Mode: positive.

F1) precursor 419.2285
97.1016[10] [C7H13+]
125.0963[23] [C8H13O+]
143.1045[12]
153.0905[5] [C9H13O2+]
157.0863[8] [C8H13O3+]
167.0684[6]
171.1015[19] [C9H15O3+]
175.1016[12]
181.0501[5] [C9H9O4+]
189.1119[26] [C9H17O4+]
213.1138[47]
214.1126[10]
227.1278[71] [C12H19O4+ (loss of C8H16O5)]
228.1364[6]
231.1215[24] [C11H19O5+ (loss of C9H16O4)]
232.1324[5]
245.1404[45]
246.1407[10]
261.1023[5]
279.1137[4]
286.1314[4]
383.2086[29] [C20H31O7+ (loss of 2 H2O)]
384.2100[7]
401.2144[100] [C20H33O8+ (loss of H2O)]
402.2236[19] [C20H34O8+•]
403.2330[7]
417.1688[6]
417.2395[5]
Result: Best ion formula, uncertain: C20H35O9+. RT = 4.3 min

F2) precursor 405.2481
97.1019[4] [C7H13+]
107.0840[2]
125.0953[16] [C8H13O+]
143.1045[4]
153.0922[3]
171.1010[7] [C9H15O3+]
189.1126[24] [C9H17O4+]
190.1157[4]
217.1425[30] [C11H21O4+ (loss of C9H16O4)]
218.1468[2]
227.1281[23] [C12H19O4+ (loss of C8H18O4)]
227.1663[2]
228.1308[2]
245.1385[38] [C12H21O5+ (loss of C8H16O3)]
246.1425[5]
247.1505[2]
293.2104[2]
295.1925[3]
369.2269[20] [C20H33O6+ (loss of 2 H2O)]
370.2319[6]
387.2381[100] [C20H35O7+ (loss of H2O)]
388.2407[21]
389.2483[5]
Result: Best ion formula, uncertain: C20H37O8+. RT = 4.3 min

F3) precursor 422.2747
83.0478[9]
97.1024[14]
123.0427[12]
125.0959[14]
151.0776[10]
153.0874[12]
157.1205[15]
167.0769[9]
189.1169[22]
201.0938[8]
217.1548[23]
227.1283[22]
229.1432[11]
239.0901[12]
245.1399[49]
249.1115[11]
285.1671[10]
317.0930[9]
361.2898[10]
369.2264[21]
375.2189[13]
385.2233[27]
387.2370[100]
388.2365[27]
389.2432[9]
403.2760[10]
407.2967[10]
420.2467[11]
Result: The ion is C20H40NO8+. A better scan would help confirm this. RT = 4.4 min

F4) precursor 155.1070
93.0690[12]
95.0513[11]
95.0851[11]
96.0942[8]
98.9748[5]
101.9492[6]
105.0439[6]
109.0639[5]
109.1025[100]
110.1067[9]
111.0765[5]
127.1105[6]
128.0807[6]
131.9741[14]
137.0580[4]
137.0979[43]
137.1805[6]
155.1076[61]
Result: The ion is C9H15O2+. A better scan would help confirm this. RT = 4.4 min

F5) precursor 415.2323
97.1017[8] [C7H13+]
99.0430[2] [C5H7O2+]
101.0587[2] [C5H9O2+]
107.0868[5]
115.0444[2]
125.0960[7] [C8H13O+]
135.0786[4]
153.0908[3] [C9H13O2+]
167.0739[2]
181.0497[3] [C9H9O4+]
189.1121[17] [C9H17O4+]
190.1218[2]
201.1252[3]
207.1342[2]
211.1376[2]
227.1288[22] [C12H19O4+ (loss of C9H16O4)]
230.1199[2]
257.1432[2]
297.2082[2]
335.2230[2] [C20H31O4+ (loss of CH4O4)]
361.2360[3]
379.2446[4]
381.2206[2]
397.2203[8] [C21H33O7+ (loss of H2O)]
399.2410[3]
413.2499[3]
413.2817[2]
415.2321[100] [C21H35O8+ precursor]
Result: The ion is C21H35O8+. A better scan would help confirm this. (p = 0.91). RT = 4.5 min

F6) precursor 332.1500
91.0530[3]
95.0850[3]
123.0454[3]
127.0756[4] [C7H11O2+]
133.1008[3]
137.0585[6] [C8H9O2+ (loss of C10H13NO3)]
139.1194[5]
141.0882[3]
149.0602[100] [C9H9O2+ (loss of C9H13NO3)]
149.1094[3]
150.0638[8]
151.1118[3]
163.0824[4]
167.0695[13] [C9H11O3+ (loss of C9H11NO2)]
168.0656[3]
195.0550[3]
200.0979[3]
207.1441[2]
214.0883[3]
219.1068[2]
219.1373[2]
251.1261[3]
266.0866[3]
277.2062[5]
284.2263[3]
315.1199[3]
315.1654[4]
330.2036[3]
Result: Best ion formula, uncertain: C18H22NO5+. (p = 0.85). RT = 4.5 min

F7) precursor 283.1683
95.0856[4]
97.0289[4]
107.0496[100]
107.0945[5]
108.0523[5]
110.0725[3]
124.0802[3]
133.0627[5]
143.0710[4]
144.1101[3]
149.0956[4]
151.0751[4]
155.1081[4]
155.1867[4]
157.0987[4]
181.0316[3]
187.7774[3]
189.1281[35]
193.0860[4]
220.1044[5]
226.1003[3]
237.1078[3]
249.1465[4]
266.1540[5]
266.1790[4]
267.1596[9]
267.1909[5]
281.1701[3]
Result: Formula candidates: C19H23O2+ (44% of fragment height). If right, neutral C19H22O2, [M+H]+. If C19H23O2+: fragments: 189.1281 C13H17O+, 107.0496 C7H7O+, 97.0289 C5H5O2+. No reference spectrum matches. RT = 4.5 min

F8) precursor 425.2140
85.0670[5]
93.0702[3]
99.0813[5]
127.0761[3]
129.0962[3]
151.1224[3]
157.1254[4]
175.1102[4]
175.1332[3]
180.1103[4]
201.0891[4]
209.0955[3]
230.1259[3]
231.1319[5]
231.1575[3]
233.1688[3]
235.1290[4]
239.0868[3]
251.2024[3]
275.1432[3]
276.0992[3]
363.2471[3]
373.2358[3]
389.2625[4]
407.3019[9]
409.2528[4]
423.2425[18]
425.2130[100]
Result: Low-mass fragments fit 151.1224 C9H15N2+, 127.0761 C7H11O2+, 99.0813 C6H11O+, 93.0702 C7H9+. No confident formula. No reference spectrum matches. RT = 4.6 min

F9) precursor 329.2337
93.0675[9]
95.0476[10]
109.1024[10]
119.0852[11] [C9H11+]
139.1112[33] [C9H15O+ (loss of C9H18O4)]
149.1385[11]
151.1156[18]
157.1239[49]
158.1246[14]
163.1140[9]
167.1070[8] [C10H15O2+ (loss of C8H18O3)]
173.1141[9]
185.1280[9]
189.1126[12] [C9H17O4+ (loss of C9H16O)]
195.1415[13]
211.1348[29]
212.1331[12]
223.1317[10]
247.2038[19] [C17H27O+ (loss of CH6O4)]
259.1656[8]
267.1525[8]
275.1971[13]
293.2126[100] [C18H29O3+ (loss of 2 H2O)]
294.2157[17]
295.1909[13] [C17H27O4+ (loss of CH6O)]
310.2128[12] [C18H30O4+•]
311.2204[50] [C18H31O4+ (loss of H2O)]
312.2185[10]
Result: Best ion formula, uncertain: C18H33O5+. A better scan would help confirm this. (p = 0.88). RT = 4.6 min

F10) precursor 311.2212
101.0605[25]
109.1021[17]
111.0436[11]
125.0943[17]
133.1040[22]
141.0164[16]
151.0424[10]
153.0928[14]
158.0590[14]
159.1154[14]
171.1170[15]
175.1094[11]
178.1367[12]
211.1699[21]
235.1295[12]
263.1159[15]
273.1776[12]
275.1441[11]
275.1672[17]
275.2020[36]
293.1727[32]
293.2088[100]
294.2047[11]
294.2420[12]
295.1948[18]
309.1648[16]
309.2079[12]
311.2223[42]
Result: Likely formula C18H30O4 ([M+H]+, ion C18H31O4+). RT = 4.6 min

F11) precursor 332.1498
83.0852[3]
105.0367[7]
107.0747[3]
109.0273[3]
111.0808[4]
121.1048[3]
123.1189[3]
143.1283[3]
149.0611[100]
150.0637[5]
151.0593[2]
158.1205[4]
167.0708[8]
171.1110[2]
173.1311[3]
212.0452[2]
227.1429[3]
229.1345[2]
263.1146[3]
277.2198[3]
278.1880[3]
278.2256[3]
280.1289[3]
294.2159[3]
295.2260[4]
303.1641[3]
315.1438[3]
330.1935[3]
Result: The ion is C18H22NO5+. RT = 4.6 min

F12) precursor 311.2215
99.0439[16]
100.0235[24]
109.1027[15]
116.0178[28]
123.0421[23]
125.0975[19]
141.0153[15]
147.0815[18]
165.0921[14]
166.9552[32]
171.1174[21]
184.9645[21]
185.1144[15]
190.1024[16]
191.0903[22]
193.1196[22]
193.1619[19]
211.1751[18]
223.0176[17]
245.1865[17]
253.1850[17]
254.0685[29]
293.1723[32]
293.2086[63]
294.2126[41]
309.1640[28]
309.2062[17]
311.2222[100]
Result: Likely formula C18H30O4 ([M+H]+, ion C18H31O4+). Some main peaks are unassigned, so the spectrum may be mixed. RT = 4.6 min

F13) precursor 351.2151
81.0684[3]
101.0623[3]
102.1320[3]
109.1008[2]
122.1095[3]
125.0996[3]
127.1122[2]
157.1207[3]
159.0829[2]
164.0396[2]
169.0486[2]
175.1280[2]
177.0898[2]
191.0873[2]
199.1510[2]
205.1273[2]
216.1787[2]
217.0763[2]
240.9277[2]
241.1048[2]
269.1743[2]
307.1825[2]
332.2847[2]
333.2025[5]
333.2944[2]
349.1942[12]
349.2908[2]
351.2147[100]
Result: Best ion formula, uncertain: C20H31O5+. RT = 4.6 min

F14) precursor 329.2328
91.0534[13] [C7H7+]
99.0790[15]
111.0811[9] [C7H11O+]
125.0568[9]
139.1133[22]
145.0944[8]
149.0646[25]
151.1086[12]
153.0919[9] [C9H13O2+ (loss of C9H20O3)]
155.1055[27] [C9H15O2+ (loss of C9H18O3)]
157.1222[49] [C9H17O2+ (loss of C9H16O3)]
173.1171[26] [C9H17O3+ (loss of C9H16O2)]
175.1463[11]
177.1257[15]
181.1186[12]
193.1233[27]
195.1395[11]
209.1225[16]
211.1316[21] [C12H19O3+ (loss of C6H14O2)]
275.2007[18] [C18H27O2+ (loss of 3 H2O)]
277.2181[9]
291.1986[9]
293.2102[100] [C18H29O3+ (loss of 2 H2O)]
294.2259[10]
295.2227[11]
311.2236[45] [C18H31O4+ (loss of H2O)]
312.2197[13]
327.1791[10]
Result: The ion is C18H33O5+. A better scan would help confirm this. (p = 0.96). RT = 4.6 min

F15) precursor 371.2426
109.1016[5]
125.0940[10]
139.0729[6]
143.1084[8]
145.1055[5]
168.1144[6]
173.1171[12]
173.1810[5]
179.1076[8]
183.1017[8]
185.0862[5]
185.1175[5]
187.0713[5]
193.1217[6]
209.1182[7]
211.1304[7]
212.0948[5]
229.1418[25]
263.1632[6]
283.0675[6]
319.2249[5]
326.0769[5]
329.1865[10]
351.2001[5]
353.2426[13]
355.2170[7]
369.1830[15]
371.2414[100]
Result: Best ion formula, uncertain: C20H35O6+. RT = 4.7 min

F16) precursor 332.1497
97.0763[2]
105.0346[9] [C7H5O+]
113.1339[2]
123.0846[2]
137.0997[3]
139.1079[2]
149.0593[100] [C9H9O2+ (loss of C9H13NO3)]
149.1328[2]
150.0647[3]
153.0946[3]
167.0654[3]
169.0919[2]
180.1001[2]
209.1134[3]
231.1349[2]
245.0747[2]
272.1276[2]
276.2040[2]
295.2242[6]
312.2181[2]
313.2380[3]
317.1952[4]
Result: The ion is C18H22NO5+. A better scan would help confirm this. (p = 0.97). RT = 4.7 min

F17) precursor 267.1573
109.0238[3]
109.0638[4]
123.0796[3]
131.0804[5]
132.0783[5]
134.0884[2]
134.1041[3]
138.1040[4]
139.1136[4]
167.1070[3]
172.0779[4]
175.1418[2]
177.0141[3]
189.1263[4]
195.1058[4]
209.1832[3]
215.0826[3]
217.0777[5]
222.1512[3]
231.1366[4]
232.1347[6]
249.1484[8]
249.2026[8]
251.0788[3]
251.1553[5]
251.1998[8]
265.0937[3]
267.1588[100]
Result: The ion is C15H23O4+. A better scan would help confirm this. RT = 4.8 min

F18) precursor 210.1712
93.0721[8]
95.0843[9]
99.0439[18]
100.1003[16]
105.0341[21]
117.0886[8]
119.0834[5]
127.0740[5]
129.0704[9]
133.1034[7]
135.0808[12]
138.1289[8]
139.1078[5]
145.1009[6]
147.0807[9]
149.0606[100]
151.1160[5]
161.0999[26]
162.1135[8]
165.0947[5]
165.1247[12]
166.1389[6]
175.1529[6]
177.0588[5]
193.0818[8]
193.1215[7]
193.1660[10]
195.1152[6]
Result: Best ion formula, uncertain: C9H24NO4+. The call may need more than this one scan. Some main peaks are unassigned, so the spectrum may be mixed. RT = 4.8 min

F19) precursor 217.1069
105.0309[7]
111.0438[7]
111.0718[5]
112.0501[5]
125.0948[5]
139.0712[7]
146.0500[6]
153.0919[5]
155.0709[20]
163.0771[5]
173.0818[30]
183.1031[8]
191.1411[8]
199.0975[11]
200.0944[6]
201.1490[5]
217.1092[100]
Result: Precursor loses H2O to 199.0975, CH2O2 + H2O to 153.0919. Formula candidates: C10H17O5+ (45% of fragment height). If right, neutral C10H16O5, [M+H]+. If C10H17O5+: fragment formulas: 199.0975 C10H15O4+, 173.0818 C8H13O4+, 155.0709 C8H11O3+, 153.0919 C9H13O2+, 125.0948 C8H13O+, 111.0438 C6H7O2+. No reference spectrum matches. RT = 4.8 min

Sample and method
Study organism: Homo sapiens
Mass spectrometer: maXis
Preparation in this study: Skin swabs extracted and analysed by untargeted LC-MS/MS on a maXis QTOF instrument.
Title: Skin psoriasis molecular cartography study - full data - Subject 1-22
